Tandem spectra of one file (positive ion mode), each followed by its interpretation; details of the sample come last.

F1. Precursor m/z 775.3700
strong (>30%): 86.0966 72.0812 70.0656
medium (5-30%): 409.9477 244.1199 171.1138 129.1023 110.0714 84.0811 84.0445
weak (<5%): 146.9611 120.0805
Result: By mass alone: 129.1023 C6H13N2O+, 110.0714 C5H8N3+, 86.0966 C5H12N+, 84.0811 C5H10N+, 84.0445 C4H6NO+, 72.0812 C4H10N+, 70.0656 C4H8N+. Observed at 3.4 min.

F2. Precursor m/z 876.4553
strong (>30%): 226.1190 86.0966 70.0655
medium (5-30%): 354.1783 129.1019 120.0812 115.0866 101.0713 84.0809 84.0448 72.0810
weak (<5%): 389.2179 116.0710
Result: By mass alone: 120.0812 C8H10N+, 115.0866 C5H11N2O+, 101.0713 C4H9N2O+, 86.0966 C5H12N+, 84.0809 C5H10N+, 84.0448 C4H6NO+, 72.0810 C4H10N+, 70.0655 C4H8N+. Observed at 3.7 min.

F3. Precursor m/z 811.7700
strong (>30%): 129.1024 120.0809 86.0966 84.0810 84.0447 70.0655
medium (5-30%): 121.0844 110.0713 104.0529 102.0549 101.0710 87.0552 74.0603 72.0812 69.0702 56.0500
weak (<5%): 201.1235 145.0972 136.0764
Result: By mass alone: 129.1024 C6H13N2O+, 120.0809 C8H10N+, 110.0713 C5H8N3+, 102.0549 C4H8NO2+, 101.0710 C4H9N2O+, 87.0552 C3H7N2O+, 86.0966 C5H12N+, 84.0810 C5H10N+, 84.0447 C4H6NO+, 74.0603 C3H8NO+, 72.0812 C4H10N+, 70.0655 C4H8N+, 69.0702 C5H9+, 56.0500 C3H6N+. Observed at 4.3 min.

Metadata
Organism or sample type: Mus musculus
MS platform: Q Exactive
Run details: material: stomach; method: reverse phase C18, positive ESI, Q Exactive; extract: methanol-water (1:1)
Study: ABX 3D Mouse Plates 1-16
